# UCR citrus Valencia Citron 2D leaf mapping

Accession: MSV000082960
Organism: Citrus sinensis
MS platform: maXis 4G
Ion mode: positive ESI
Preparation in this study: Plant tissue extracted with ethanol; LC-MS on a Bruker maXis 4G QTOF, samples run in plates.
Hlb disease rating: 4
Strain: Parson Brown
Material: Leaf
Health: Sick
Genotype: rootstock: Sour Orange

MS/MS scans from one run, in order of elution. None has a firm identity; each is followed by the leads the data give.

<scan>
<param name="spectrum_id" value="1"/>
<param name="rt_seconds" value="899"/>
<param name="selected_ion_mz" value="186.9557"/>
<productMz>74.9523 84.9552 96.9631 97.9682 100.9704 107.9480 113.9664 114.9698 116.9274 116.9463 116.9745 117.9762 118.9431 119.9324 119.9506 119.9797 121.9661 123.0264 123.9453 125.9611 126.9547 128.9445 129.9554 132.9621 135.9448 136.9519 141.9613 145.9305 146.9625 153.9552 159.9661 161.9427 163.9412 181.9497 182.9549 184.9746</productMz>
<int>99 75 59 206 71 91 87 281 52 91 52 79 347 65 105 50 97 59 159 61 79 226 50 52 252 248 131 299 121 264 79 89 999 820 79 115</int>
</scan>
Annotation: Likely inorganic or metal-containing ion. Estimated probability 0.80.

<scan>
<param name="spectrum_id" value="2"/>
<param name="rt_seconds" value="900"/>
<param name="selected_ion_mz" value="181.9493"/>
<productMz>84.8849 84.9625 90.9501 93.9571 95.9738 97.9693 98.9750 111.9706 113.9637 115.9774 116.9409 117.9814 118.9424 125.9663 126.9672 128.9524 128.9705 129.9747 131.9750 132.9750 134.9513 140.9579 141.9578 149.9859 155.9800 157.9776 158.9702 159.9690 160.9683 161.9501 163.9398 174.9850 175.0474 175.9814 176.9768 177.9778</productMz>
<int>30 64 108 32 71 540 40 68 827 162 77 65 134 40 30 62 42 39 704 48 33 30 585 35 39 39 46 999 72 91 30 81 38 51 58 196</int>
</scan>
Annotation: Likely inorganic or metal-containing ion. Estimated probability 0.80.

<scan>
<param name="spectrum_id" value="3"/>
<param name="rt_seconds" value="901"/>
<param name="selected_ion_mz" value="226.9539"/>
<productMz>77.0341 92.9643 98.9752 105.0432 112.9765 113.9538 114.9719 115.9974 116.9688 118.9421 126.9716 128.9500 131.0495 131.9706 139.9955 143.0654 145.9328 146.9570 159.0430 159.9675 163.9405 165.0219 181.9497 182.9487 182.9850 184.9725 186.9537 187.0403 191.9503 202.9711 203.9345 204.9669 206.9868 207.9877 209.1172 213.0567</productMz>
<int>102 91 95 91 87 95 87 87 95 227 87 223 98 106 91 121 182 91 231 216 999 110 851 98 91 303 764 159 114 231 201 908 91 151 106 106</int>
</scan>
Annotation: Likely inorganic or metal-containing ion. Estimated probability 0.65.

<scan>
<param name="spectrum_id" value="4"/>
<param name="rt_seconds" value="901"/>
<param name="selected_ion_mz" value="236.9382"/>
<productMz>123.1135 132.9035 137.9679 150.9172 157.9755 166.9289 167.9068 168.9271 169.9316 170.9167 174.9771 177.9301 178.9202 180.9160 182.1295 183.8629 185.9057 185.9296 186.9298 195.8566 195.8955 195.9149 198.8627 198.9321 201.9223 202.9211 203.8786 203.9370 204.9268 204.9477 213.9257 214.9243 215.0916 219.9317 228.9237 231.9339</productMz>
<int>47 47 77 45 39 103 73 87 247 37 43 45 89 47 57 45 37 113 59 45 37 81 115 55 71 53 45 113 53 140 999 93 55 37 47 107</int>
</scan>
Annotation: Likely inorganic or metal-containing ion. Estimated probability 0.65.
